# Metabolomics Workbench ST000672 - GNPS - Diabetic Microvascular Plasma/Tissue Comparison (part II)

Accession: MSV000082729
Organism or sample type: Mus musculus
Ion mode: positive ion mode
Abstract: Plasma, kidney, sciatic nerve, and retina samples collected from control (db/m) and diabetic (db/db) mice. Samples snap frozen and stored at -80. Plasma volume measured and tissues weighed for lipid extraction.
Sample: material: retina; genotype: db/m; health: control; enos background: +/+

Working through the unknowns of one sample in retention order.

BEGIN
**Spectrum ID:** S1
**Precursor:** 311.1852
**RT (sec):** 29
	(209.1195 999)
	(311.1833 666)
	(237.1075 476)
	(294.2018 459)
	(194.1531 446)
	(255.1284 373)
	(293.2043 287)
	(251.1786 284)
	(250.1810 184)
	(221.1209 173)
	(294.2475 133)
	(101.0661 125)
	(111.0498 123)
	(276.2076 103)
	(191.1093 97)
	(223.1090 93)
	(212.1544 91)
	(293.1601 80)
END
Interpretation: Best ion formula, uncertain: C17H27O5+. This spectrum alone may not be enough to confirm it.

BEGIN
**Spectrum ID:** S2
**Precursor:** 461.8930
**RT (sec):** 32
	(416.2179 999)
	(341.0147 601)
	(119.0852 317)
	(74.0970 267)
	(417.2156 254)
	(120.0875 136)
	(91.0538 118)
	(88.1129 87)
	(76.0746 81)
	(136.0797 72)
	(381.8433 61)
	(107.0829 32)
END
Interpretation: Small ions: 119.0852 C9H11+, 91.0538 C7H7+, 88.1129 C5H14N+, 76.0746 C3H10NO+, 74.0970 C4H12N+.

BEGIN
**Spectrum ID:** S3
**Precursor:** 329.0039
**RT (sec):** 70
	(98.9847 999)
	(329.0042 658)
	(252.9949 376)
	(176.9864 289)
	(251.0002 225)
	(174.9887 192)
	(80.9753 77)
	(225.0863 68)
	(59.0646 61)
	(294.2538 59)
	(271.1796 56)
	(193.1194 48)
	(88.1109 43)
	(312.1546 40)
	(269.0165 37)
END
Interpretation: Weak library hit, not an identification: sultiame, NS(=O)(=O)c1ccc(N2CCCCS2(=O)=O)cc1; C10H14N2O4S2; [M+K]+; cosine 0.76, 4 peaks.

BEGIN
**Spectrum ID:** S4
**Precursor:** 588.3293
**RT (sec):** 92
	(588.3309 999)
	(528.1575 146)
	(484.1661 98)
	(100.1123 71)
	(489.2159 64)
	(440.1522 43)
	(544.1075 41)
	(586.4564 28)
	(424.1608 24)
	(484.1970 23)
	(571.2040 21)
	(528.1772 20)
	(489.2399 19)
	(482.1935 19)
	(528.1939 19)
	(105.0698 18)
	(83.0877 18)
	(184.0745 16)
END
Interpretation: Small ions: 105.0698 C8H9+, 100.1123 C6H14N+.

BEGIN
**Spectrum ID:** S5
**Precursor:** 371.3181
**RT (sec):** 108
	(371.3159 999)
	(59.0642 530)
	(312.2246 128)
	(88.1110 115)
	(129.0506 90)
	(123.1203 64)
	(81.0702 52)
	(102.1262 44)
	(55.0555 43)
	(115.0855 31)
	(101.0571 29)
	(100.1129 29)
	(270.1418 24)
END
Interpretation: Small ions: 115.0855 C5H11N2O+, 100.1129 C6H14N+, 88.1110 C5H14N+, 81.0702 C6H9+.

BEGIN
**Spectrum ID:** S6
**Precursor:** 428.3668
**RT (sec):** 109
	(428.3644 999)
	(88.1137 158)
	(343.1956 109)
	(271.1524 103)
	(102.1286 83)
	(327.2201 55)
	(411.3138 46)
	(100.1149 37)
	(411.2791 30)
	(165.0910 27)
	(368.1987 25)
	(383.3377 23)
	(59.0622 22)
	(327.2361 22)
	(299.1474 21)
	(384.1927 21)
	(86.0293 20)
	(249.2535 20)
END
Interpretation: Small ions: 102.1286 C6H16N+.

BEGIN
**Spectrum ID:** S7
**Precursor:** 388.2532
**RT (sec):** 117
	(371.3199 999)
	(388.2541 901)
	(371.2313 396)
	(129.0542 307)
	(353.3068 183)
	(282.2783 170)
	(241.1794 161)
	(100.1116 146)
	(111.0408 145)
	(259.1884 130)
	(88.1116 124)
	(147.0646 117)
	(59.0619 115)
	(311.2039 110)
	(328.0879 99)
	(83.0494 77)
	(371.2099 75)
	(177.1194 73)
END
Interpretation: Small ions: 100.1116 C6H14N+, 88.1116 C5H14N+.

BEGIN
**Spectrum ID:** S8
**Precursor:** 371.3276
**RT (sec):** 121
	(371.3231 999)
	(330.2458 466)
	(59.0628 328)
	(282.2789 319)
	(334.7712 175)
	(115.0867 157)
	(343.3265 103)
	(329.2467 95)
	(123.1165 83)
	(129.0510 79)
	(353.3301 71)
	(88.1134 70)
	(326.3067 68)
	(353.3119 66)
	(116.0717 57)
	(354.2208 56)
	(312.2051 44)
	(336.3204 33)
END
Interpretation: Precursor loses CH3NO to 326.3067. Small ions: 123.1165 C9H15+, 116.0717 C5H10NO2+, 115.0867 C5H11N2O+.
